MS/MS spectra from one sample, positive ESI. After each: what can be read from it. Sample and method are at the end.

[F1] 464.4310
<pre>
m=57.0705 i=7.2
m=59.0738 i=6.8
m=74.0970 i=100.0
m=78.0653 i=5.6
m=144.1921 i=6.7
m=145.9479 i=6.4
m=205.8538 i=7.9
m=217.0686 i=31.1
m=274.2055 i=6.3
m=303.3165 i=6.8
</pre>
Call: Small ions: 74.0970 C4H12N+, 57.0705 C4H9+. No formula scored well. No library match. Retention time: 765 s.

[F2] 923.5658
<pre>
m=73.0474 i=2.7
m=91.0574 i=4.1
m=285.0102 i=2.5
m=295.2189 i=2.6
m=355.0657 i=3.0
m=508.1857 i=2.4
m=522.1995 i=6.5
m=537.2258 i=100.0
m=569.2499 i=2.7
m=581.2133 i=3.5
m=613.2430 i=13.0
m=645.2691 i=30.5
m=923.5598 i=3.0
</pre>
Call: C56H76N4NaO6+; most likely C56H76N4O6 as [M+Na]+. No structure assigned. Class: Tetrapyrroles and derivatives. Another ion of the same compound would help confirm this. Retention time: 773 s.
Fragment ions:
  923.5598 C56H76N4NaO6+ precursor
  645.2691 C36H38N4NaO6+
  613.2430 C35H34N4NaO5+
  537.2258 C32H34NaO6+

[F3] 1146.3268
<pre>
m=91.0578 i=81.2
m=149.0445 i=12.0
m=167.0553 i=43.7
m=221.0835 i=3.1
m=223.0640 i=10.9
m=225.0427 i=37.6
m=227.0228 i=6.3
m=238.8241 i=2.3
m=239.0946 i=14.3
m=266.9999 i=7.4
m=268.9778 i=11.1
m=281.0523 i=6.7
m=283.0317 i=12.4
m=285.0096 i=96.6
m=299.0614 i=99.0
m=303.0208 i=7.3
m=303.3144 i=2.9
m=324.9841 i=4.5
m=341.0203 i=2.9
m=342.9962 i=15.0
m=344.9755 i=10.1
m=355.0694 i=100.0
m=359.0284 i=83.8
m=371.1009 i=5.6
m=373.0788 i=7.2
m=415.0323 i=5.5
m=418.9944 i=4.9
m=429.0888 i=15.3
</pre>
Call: Likely siloxane background ion. Retention time: 806 s.

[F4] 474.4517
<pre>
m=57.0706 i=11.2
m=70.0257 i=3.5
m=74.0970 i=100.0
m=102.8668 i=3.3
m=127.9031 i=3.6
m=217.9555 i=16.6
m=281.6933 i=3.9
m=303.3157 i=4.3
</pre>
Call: Ion formula probably C28H60NO4+. A better scan would help confirm this. Retention time: 810 s.
Fragment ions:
  57.0706 C4H9+

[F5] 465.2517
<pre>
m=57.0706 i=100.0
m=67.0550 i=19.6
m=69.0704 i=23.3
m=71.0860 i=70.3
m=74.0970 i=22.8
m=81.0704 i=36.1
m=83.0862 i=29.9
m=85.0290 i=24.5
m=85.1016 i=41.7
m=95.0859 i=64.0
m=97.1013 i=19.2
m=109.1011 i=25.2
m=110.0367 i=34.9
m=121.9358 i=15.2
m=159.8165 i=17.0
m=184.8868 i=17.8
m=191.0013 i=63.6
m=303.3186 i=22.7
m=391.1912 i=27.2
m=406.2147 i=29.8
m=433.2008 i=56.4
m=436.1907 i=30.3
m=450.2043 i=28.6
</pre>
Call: Small ions: 109.1011 C8H13+, 97.1013 C7H13+, 95.0859 C7H11+, 85.1016 C6H13+, 85.0290 C4H5O2+, 83.0862 C6H11+, 81.0704 C6H9+, 74.0970 C4H12N+, 71.0860 C5H11+, 69.0704 C5H9+. No formula scored well. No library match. Retention time: 819 s.

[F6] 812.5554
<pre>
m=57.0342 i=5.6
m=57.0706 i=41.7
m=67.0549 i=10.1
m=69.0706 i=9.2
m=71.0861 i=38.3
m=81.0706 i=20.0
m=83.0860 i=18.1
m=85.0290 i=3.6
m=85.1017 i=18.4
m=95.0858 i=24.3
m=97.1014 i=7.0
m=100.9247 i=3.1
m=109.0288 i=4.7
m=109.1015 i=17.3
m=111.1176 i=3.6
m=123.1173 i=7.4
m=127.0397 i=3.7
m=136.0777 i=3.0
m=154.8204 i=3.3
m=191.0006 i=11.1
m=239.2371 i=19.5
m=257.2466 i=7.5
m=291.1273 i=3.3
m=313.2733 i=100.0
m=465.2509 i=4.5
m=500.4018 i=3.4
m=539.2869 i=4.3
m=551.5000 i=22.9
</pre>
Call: Probably SQDG 32:0, C41H78O12S, as [M+NH4]+. Retention time: 827 s.
Fragment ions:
  239.2371 C16H31O+
  191.0006 C6H7O5S+
  123.1173 C9H15+
  109.1015 C8H13+
  109.0288 C6H5O2+
  97.1014 C7H13+
  95.0858 C7H11+
  85.1017 C6H13+
  83.0860 C6H11+
  81.0706 C6H9+
  71.0861 C5H11+
  69.0706 C5H9+
  67.0549 C5H7+
  57.0706 C4H9+
  57.0342 C3H5O+

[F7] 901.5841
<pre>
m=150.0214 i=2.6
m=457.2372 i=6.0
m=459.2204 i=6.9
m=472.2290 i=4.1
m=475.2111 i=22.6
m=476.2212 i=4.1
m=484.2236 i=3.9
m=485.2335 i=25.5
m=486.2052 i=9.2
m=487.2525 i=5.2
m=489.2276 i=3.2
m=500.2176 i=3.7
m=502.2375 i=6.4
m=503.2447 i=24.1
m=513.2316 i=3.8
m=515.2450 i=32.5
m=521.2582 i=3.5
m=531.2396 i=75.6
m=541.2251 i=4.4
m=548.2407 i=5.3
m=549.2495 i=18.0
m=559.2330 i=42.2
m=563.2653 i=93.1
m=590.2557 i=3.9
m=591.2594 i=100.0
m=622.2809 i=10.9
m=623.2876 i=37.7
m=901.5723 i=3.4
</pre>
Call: C56H77N4O6+; most likely C56H76N4O6 as [M+H]+. No structure assigned. Class: Tetrapyrroles and derivatives. Retention time: 858 s.
Fragment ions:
  623.2876 C36H39N4O6+
  622.2809 C36H38N4O6+•
  563.2653 C34H35N4O4+
  531.2396 C33H31N4O3+
  485.2335 C31H33O5+
  475.2111 C27H29N3O5+•
  472.2290 C33H30NO2+

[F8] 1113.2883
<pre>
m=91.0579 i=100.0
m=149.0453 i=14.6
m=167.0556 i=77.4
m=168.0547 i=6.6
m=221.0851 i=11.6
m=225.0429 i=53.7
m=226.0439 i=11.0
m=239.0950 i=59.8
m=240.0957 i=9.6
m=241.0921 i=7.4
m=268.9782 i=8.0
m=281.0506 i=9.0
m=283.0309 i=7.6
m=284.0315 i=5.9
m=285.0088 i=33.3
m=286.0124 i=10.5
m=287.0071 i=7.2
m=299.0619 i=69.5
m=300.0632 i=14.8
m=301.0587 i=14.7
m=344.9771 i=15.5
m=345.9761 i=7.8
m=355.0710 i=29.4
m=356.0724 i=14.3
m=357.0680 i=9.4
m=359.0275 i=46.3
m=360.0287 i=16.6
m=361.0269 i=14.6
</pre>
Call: Likely siloxane background ion. Retention time: 861 s.

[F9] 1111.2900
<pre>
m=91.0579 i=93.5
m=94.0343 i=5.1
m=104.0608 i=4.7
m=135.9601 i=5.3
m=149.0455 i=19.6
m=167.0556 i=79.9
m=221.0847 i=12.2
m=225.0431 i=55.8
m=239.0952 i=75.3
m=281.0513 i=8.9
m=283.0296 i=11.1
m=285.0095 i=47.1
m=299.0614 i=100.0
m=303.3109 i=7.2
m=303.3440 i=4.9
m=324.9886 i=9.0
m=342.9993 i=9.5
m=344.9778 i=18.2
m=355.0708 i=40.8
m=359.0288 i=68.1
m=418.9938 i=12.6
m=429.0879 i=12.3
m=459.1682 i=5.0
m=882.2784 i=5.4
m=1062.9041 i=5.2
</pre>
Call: Likely siloxane background ion. Retention time: 864 s.

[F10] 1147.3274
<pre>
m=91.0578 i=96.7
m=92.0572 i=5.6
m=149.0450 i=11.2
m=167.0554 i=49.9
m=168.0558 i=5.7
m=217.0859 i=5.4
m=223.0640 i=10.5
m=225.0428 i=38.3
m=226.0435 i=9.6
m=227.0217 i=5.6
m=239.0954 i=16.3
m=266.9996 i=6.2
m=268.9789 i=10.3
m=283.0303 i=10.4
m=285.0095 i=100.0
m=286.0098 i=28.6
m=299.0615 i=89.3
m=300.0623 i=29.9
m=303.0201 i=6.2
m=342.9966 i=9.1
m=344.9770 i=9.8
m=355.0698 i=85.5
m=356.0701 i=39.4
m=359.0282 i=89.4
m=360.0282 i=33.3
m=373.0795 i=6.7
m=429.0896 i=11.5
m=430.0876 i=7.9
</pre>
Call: Likely siloxane background ion. Retention time: 870 s.

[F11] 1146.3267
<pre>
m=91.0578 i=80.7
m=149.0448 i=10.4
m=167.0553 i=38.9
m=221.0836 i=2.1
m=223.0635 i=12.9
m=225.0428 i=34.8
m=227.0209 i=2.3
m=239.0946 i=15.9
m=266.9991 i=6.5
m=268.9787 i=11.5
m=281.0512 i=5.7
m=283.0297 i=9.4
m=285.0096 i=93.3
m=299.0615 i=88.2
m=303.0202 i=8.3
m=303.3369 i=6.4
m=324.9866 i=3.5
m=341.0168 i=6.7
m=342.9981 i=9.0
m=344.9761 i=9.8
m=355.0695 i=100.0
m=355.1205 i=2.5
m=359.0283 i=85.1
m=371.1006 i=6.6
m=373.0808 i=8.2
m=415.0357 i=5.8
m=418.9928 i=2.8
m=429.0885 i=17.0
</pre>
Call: Likely siloxane background ion. Retention time: 880 s.

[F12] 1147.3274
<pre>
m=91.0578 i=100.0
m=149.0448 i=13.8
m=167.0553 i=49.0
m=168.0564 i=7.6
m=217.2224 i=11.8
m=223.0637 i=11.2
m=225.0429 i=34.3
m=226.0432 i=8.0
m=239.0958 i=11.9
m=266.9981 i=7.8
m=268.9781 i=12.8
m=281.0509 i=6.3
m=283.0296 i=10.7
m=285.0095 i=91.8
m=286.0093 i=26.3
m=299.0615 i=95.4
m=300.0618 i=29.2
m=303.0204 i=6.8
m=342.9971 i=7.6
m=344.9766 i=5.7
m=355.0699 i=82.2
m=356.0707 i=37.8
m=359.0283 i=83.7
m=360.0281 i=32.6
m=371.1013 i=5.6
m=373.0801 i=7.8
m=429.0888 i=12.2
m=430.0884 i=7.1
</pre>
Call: Likely siloxane background ion. Retention time: 902 s.

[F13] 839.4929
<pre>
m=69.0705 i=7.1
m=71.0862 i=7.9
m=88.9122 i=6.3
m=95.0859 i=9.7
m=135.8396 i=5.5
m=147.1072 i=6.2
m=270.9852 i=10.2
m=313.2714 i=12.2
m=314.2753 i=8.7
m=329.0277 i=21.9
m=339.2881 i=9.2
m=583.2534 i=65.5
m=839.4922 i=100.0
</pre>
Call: Small ions: 95.0859 C7H11+, 71.0862 C5H11+, 69.0705 C5H9+. No formula scored well. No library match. Retention time: 908 s.

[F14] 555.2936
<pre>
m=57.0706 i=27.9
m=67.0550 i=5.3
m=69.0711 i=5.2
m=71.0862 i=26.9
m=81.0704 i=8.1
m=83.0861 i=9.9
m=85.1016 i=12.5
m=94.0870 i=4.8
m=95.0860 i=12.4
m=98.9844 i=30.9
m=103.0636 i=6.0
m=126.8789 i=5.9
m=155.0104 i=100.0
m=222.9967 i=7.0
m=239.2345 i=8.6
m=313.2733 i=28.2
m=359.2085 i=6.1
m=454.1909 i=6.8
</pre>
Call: Probably LPI 16:0, C25H49O12P, as [M+H-H2O]+. Retention time: 919 s.
Fragment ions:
  359.2085 C18H31O7+ loss of C7H17O4P
  155.0104 C3H8O5P+
  98.9844 H4O4P+
  95.0860 C7H11+
  85.1016 C6H13+
  83.0861 C6H11+
  81.0704 C6H9+
  71.0862 C5H11+
  69.0711 C5H9+
  67.0550 C5H7+
  57.0706 C4H9+

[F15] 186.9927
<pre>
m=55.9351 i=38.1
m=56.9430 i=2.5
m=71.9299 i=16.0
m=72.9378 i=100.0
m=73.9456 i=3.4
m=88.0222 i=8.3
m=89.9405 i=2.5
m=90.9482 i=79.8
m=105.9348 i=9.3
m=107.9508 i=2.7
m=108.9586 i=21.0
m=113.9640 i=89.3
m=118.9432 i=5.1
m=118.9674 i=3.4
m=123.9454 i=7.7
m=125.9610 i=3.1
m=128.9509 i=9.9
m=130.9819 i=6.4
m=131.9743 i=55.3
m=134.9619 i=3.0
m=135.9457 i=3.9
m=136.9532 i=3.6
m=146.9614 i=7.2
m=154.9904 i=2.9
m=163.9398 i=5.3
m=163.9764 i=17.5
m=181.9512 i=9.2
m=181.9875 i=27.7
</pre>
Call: Likely inorganic or metal-containing ion. Retention time: 948 s.

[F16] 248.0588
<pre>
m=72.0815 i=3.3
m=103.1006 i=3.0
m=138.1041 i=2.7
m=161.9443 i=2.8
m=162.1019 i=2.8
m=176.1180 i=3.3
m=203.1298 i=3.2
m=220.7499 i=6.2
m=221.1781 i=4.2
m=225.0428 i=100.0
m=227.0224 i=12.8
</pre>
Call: Likely siloxane background ion. A better scan would help confirm this. Retention time: 981 s.

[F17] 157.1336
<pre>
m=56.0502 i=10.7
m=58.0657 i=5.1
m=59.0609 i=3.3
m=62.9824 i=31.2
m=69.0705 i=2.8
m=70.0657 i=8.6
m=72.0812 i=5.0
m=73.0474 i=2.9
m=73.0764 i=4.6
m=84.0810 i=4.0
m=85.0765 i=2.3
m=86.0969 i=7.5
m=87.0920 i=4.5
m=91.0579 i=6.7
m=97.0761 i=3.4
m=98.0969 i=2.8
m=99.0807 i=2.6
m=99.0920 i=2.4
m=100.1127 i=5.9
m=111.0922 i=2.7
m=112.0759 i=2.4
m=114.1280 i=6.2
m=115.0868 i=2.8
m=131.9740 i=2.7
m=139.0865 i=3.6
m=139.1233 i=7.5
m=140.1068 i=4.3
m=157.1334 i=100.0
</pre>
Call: C8H17N2O+; most likely C8H16N2O as [M+H]+. No structure assigned. Retention time: 981 s.
Fragment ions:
  157.1334 C8H17N2O+ precursor
  140.1068 C8H14NO+ loss of NH3
  139.1233 C8H15N2+ loss of H2O
  115.0868 C5H11N2O+ loss of C3H6
  114.1280 C7H16N+ loss of HNCO
  112.0759 C6H10NO+ loss of C2H7N
  111.0922 C6H11N2+ loss of C2H6O
  100.1127 C6H14N+ loss of C2H3NO
  99.0920 C5H11N2+ loss of C3H6O
  99.0807 C6H11O+ loss of C2H6N2
  98.0969 C6H12N+ loss of C2H5NO
  97.0761 C5H9N2+ loss of C3H8O
  87.0920 C4H11N2+ loss of C4H6O
  86.0969 C5H12N+ loss of C3H5NO
  85.0765 C4H9N2+ loss of C4H8O
  84.0810 C5H10N+ loss of C3H7NO
  73.0764 C3H9N2+ loss of C5H8O
  72.0812 C4H10N+ loss of C4H7NO
  70.0657 C4H8N+ loss of C4H9NO
  69.0705 C5H9+ loss of C3H8N2O
  59.0609 C2H7N2+ loss of C6H10O
  58.0657 C3H8N+ loss of C5H9NO
  56.0502 C3H6N+ loss of C5H11NO

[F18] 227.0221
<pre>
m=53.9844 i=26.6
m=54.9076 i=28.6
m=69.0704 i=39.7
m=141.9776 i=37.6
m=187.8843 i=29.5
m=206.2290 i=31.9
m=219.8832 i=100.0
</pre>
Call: Likely inorganic or metal-containing ion. Retention time: 1054 s.

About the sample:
Organism: Leptolyngbya boryana PCC 6306
MS platform: Q Exactive HF
Sample metadata: extract: solid phase extraction; setting: shaking flask culture; material: culture supernatant
Data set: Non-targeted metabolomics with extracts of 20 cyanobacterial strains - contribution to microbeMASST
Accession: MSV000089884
